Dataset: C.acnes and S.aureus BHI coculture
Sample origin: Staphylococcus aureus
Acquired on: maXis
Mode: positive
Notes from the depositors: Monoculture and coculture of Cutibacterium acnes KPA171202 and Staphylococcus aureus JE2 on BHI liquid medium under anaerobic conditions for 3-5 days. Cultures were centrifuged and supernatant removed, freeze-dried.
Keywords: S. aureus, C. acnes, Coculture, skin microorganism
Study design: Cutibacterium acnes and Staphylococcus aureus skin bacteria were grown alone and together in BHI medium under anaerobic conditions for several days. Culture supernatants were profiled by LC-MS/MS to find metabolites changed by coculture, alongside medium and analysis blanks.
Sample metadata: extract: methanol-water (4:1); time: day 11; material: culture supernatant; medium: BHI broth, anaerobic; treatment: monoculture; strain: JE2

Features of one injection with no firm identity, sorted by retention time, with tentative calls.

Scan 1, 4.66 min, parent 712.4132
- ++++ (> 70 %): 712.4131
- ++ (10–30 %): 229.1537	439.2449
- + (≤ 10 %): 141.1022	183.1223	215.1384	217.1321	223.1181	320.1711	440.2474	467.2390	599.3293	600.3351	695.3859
Ion formula probably C35H54N9O7+. Confidence 0.64.
Annotated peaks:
  712.4131: C35H54N9O7+ (precursor)
  695.3859: C35H51N8O7+ (loss of NH3)
  320.1711: C15H22N5O3+
  229.1537: C11H21N2O3+
  223.1181: C10H15N4O2+
  217.1321: C13H17N2O+
  215.1384: C10H19N2O3+
  183.1223: C8H15N4O+
  141.1022: C7H13N2O+

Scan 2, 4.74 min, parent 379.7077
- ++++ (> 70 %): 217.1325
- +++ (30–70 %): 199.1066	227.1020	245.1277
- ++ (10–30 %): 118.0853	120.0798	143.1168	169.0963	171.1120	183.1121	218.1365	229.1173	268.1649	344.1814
Low-mass fragments fit 171.1120 C8H15N2O2+, 169.0963 C8H13N2O2+, 120.0798 C8H10N+, 118.0853 C5H12NO2+. No confident formula. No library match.

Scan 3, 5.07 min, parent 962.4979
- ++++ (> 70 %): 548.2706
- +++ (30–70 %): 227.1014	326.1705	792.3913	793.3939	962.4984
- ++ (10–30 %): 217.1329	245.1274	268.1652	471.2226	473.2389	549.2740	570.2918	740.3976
Likely formula C48H67N9O12 ([M+H]+, ion C48H68N9O12+). Confidence 0.85.
Annotated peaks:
  962.4984: C48H68N9O12+ (precursor)
  268.1652: C13H22N3O3+
  245.1274: C14H17N2O2+
  227.1014: C10H15N2O4+
  217.1329: C13H17N2O+
Ranked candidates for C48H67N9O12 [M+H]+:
  14% CC(NC(=O)C(N)C(C)C)C(=O)N1CCCC1C(=O)NC(Cc1ccccc1)C(=O)N1CCCC1C(=O)NC(CCC(=O)O)C(=O)NC(C(=O)NC(Cc1ccccc1)C(=O)NCC(=O)O)C(C)C (in silico)
  86% none of these

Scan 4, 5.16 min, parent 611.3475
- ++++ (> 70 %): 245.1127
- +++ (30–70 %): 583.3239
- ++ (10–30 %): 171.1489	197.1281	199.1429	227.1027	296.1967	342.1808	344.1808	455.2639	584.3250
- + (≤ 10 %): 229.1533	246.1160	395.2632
Low-mass fragments fit 171.1489 C9H19N2O+. No confident formula. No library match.

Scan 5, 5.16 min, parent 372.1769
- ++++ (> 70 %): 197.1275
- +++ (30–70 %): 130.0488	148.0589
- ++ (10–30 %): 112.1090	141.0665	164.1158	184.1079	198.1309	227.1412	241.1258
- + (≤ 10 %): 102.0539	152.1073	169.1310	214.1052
Ion formula probably C16H26N3O7+. A better scan would help confirm this. Confidence 0.77.
Annotated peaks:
  227.1412: C14H17N3+•
  197.1275: C10H17N2O2+ (loss of C6H9NO5)
  184.1079: C8H14N3O2+ (loss of C8H12O5)
  152.1073: C9H14NO+
  148.0589: C5H10NO4+
  130.0488: C5H8NO3+
  102.0539: C4H8NO2+

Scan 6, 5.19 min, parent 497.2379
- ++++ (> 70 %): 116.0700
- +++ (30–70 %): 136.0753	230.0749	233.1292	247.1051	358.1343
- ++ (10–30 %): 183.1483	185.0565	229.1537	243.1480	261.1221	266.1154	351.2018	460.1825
Low-mass fragments fit 136.0753 C8H10NO+, 116.0700 C5H10NO2+. Commonly read as 136.0753 (tyrosine immonium), though other structures fit. No confident formula. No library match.

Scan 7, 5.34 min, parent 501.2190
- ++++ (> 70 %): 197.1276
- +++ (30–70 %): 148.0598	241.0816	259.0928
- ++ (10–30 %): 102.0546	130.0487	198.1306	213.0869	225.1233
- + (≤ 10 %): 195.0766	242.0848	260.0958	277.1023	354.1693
Likely formula C21H32N4O10 ([M+H]+, ion C21H33N4O10+). Confidence 0.89.
Annotated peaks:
  277.1023: C10H17N2O7+
  259.0928: C13H13N3O3+•
  241.0816: C10H13N2O5+
  225.1233: C11H17N2O3+
  213.0869: C9H13N2O4+
  197.1276: C10H17N2O2+
  148.0598: C5H10NO4+
  130.0487: C5H8NO3+
  102.0546: C4H8NO2+
Ranked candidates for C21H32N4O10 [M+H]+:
  8% CC(C)CC(NC(=O)C1CCC(=O)N1)C(=O)NC(CCC(=O)O)C(=O)NC(CCC(=O)O)C(=O)O (in silico)
  7% CCC(C)C(NC(=O)C1CCC(=O)N1)C(=O)NC(CCC(=O)O)C(=O)NC(CCC(=O)O)C(=O)O (in silico)
  85% none of these

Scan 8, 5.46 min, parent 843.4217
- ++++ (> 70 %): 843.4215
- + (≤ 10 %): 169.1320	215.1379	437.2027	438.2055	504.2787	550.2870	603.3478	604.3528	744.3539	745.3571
Likely formula C38H60N8O12 ([M+Na]+, ion C38H60N8NaO12+). Another ion of the same compound would help confirm this. Confidence 0.87.
Annotated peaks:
  843.4215: C38H60N8NaO12+ (precursor)
  744.3539: C35H50N7O11+ (loss of C3H10NNaO)
  215.1379: C10H19N2O3+
  169.1320: C9H17N2O+

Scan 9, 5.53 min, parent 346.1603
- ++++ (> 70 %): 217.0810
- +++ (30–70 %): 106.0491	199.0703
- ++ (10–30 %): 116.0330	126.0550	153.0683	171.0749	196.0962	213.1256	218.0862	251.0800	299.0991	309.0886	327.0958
Ion formula probably C14H24N3O7+. Confidence 0.82.
Annotated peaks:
  299.0991: C13H17NO7+•
  217.0810: C8H13N2O5+ (loss of C6H11NO2)
  213.1256: C13H15N3+•
  199.0703: C8H11N2O4+ (loss of C6H13NO3)
  196.0962: C10H14NO3+ (loss of C4H10N2O4)
  171.0749: C7H11N2O3+ (loss of C7H13NO4)
  153.0683: C12H9+ (loss of C2H15N3O7)
  126.0550: C6H8NO2+
  116.0330: C4H6NO3+
  106.0491: C3H8NO3+

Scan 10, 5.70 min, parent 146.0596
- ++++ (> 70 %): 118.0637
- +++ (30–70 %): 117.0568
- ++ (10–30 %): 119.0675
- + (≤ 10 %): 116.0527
Ion formula probably C9H8NO+. This spectrum alone may not be enough to confirm it. Confidence 0.56.
Annotated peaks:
  118.0637: C8H8N+ (loss of CO)
  117.0568: C8H7N+•

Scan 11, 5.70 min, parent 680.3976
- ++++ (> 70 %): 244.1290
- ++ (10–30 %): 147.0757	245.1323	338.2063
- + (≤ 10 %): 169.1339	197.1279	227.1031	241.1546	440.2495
Likely formula C32H53N7O9 ([M+H]+, ion C32H54N7O9+). Confidence 0.83.
Annotated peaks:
  440.2495: C20H34N5O6+
  241.1546: C12H21N2O3+
  227.1031: C11H11N6+
  197.1279: C10H17N2O2+
  147.0757: C5H11N2O3+

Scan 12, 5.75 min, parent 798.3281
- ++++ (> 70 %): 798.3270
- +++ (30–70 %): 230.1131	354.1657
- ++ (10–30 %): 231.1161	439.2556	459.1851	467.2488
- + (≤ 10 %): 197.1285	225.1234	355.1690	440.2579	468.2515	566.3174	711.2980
Likely formula C35H49N7O13 ([M+Na]+, ion C35H49N7NaO13+). Another ion of the same compound would help confirm this. Confidence 0.82.
Annotated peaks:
  798.3270: C35H49N7NaO13+ (precursor)
  711.2980: C34H43N6O11+ (loss of CH6NNaO2)

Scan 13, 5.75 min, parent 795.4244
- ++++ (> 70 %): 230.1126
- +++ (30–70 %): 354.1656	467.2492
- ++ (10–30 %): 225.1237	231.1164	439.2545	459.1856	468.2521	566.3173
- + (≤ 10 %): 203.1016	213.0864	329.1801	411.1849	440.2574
Likely formula C36H58N8O12 ([M+H]+, ion C36H59N8O12+). Confidence 0.79.
Annotated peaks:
  230.1126: C9H16N3O4+
  203.1016: C8H15N2O4+
Ranked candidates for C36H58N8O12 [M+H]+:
  8% CCC(C)C(NC(=O)C(CCC(=O)O)NC(=O)C(CC(C)C)NC(=O)C1CCC(=O)N1)C(=O)NC(C(=O)N1CCCC1C(=O)NC(CC(N)=O)C(=O)O)C(C)C (in silico)
  3% CCC(C)C(NC(=O)C1CCC(=O)N1)C(=O)NC(CCC(=O)O)C(=O)NC(C(=O)NC(C(=O)N1CCCC1C(=O)NC(CC(N)=O)C(=O)O)C(C)C)C(C)CC (in silico)
  89% none of these

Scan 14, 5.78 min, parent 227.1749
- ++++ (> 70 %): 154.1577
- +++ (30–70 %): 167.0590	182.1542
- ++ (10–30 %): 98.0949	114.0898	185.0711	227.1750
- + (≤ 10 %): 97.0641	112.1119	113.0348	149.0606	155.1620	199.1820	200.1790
Ion formula probably C12H23N2O2+. A better scan would help confirm this. Confidence 0.83.
Annotated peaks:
  227.1750: C12H23N2O2+ (precursor)
  154.1577: C10H20N+ (loss of C2H3NO2)
  114.0898: C6H12NO+ (loss of C6H11NO)
  113.0348: C4H5N2O2+ (loss of C8H18)
  112.1119: C7H14N+ (loss of C5H9NO2)
  97.0641: C6H9O+ (loss of C6H14N2O)
Ranked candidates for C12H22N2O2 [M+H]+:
  13% Cyclo(L-leucyl-leucyl), CC(C)CC1NC(=O)C(CC(C)C)NC1=O
  4% cyclo(L-isoleucyl-isoleucyl), CCC(C)C1NC(=O)C(C(C)CC)NC1=O
  4% 1,8-diazacyclotetradeca-7,14-diene-7,14-diol, OC1=NCCCCCC(O)=NCCCCC1
  79% none of these

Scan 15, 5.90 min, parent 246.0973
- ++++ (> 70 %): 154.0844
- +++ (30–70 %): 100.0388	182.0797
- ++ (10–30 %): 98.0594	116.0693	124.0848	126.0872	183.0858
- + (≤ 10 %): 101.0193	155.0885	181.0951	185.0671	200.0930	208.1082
Ion formula probably C10H16NO6+. A better scan would help confirm this.

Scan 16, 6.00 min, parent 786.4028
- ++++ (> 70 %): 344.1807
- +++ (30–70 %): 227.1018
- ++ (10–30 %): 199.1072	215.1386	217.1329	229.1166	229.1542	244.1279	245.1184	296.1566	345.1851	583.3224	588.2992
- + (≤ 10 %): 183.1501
Likely formula C38H55N7O11 ([M+H]+, ion C38H56N7O11+). Confidence 0.78.
Annotated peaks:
  588.2992: C29H42N5O8+ (loss of C9H14N2O3)
  583.3224: C30H43N6O6+
  244.1279: C10H18N3O4+
  229.1542: C11H21N2O3+
  229.1166: C10H17N2O4+
  227.1018: C10H15N2O4+
  217.1329: C13H17N2O+
  215.1386: C10H19N2O3+
  199.1072: C9H15N2O3+

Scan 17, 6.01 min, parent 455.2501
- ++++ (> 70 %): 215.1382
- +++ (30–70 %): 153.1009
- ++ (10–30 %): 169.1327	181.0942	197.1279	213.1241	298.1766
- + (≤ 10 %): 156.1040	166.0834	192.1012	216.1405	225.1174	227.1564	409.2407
Ion formula probably C21H35N4O7+. Confidence 0.66.
Annotated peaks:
  298.1766: C16H26O5+•
  225.1174: C6H17N4O5+
  215.1382: C10H19N2O3+
  213.1241: C13H15N3+•
  197.1279: C10H17N2O2+
  192.1012: C11H14NO2+
  169.1327: C9H17N2O+
  153.1009: C8H13N2O+

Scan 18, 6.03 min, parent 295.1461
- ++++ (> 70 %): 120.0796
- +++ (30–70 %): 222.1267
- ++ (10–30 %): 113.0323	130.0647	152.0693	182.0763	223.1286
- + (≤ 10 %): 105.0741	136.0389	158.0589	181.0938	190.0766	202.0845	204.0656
Low-mass fragments fit 130.0647 C9H8N+, 120.0796 C8H10N+. Commonly read as 130.0647 (indole methylene), 120.0796 (phenylalanine immonium), though other structures fit. No confident formula. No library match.

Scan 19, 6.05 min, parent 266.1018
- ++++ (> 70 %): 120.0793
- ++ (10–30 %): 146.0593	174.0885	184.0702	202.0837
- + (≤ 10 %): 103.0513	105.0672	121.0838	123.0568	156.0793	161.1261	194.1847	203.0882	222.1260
Likely formula C13H15NO5 ([M+H]+, ion C13H16NO5+). A better scan would help confirm this. Confidence 0.77.
Annotated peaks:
  156.0793: C11H10N+ (loss of C2H6O5)
  146.0593: C9H8NO+ (loss of C4H8O4)
  120.0793: C8H10N+ (loss of C5H6O5)
Ranked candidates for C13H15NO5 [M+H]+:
  34% N-succinyl-phenylalanine, O=C(O)CCC(=O)NC(Cc1ccccc1)C(=O)O
  4% CC(C(=O)O)C(=O)NC(Cc1ccccc1)C(=O)O
  62% none of these

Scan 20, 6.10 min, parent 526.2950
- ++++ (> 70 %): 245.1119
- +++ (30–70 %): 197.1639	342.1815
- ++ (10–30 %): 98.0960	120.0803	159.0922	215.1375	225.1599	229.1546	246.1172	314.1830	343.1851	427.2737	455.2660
Low-mass fragments fit 120.0803 C8H10N+, 98.0960 C6H12N+. Commonly read as 120.0803 (phenylalanine immonium), though other structures fit. No confident formula. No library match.

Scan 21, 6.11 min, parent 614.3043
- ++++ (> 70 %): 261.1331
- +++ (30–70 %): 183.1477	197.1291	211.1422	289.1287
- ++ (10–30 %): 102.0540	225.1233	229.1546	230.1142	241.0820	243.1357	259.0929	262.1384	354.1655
Low-mass fragments fit 102.0540 C4H8NO2+. Formula candidates: C30H45N3NaO9+ (94% of fragment height). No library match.

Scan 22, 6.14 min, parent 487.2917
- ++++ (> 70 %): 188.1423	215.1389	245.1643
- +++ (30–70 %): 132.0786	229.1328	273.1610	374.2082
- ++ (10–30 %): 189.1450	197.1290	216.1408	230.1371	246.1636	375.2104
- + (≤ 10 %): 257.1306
Likely formula C26H38N4O5 ([M+H]+, ion C26H39N4O5+). Confidence 0.75.
Annotated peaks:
  257.1306: C20H17+
  245.1643: C15H21N2O+
  229.1328: C14H17N2O+
  215.1389: C10H19N2O3+
  188.1423: C13H18N+

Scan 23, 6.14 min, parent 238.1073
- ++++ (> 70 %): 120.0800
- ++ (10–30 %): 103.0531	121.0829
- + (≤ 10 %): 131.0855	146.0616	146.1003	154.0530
Tentatively N-lactoyl-phenylalanine, CC(O)C(=O)NC(Cc1ccccc1)C(=O)O (C12H15NO4, [M+H]+). Likely class: Carboxylic acids and derivatives. A better scan would help confirm this. Confidence 0.51.
Annotated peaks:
  120.0800: C8H10N+ (loss of C4H6O4)
  103.0531: C8H7+ (loss of C4H9NO4)
Ranked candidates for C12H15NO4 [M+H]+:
  51% N-lactoyl-phenylalanine, CC(O)C(=O)NC(Cc1ccccc1)C(=O)O
  49% none of these

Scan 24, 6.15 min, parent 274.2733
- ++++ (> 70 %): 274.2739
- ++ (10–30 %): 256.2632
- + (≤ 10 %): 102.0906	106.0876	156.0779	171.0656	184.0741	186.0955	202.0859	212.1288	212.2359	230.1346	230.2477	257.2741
Precursor loses H2O to 256.2632. No confident formula. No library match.

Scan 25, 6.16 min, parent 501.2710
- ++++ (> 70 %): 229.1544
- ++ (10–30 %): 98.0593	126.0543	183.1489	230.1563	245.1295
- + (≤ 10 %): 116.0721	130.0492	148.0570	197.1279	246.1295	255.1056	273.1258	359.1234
Ion formula probably C26H37N4O6+. A better scan would help confirm this. Confidence 0.69.
Annotated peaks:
  359.1234: C18H19N2O6+ (loss of C8H18N2)
  273.1258: C20H17O+
  229.1544: C11H21N2O3+
  197.1279: C10H17N2O2+
  183.1489: C10H19N2O+
  130.0492: C5H8NO3+
  126.0543: C6H8NO2+
  98.0593: C5H8NO+

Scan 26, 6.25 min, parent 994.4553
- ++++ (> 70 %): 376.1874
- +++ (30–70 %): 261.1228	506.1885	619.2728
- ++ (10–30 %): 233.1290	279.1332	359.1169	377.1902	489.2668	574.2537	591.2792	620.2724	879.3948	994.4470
Ion formula probably C47H64N9O15+. Confidence 0.61.
Annotated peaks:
  994.4470: C47H64N9O15+ (precursor)
  261.1228: C14H17N2O3+

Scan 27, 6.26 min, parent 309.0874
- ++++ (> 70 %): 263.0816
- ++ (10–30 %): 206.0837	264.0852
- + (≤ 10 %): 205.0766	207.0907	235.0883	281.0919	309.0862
Ion formula probably C17H13N2O4+. A better scan would help confirm this.

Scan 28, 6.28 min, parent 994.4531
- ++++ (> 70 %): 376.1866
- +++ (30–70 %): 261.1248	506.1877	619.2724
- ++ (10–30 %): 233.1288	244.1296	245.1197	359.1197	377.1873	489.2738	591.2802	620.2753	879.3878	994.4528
Ion formula probably C47H64N9O15+. Confidence 0.61.
Annotated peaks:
  994.4528: C47H64N9O15+ (precursor)
  244.1296: C11H14N7+

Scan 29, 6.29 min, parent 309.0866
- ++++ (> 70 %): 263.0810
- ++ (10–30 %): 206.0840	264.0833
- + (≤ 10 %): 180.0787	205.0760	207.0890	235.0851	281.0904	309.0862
Likely Flazin, O=C(O)c1cc2c([nH]c3ccccc32)c(-c2ccc(CO)o2)n1 (C17H12N2O4, [M+H]+). Confidence 0.81.
Annotated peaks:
  309.0862: C17H13N2O4+ (precursor)
  281.0904: C16H13N2O3+ (loss of CO)
  263.0810: C16H11N2O2+ (loss of CH2O2)
  235.0851: C15H11N2O+ (loss of C2H2O3)
  205.0760: C14H9N2+ (loss of C3H4O4)
Ranked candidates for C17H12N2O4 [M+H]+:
  81% Flazin, O=C(O)c1cc2c([nH]c3ccccc32)c(-c2ccc(CO)o2)n1
  19% none of these
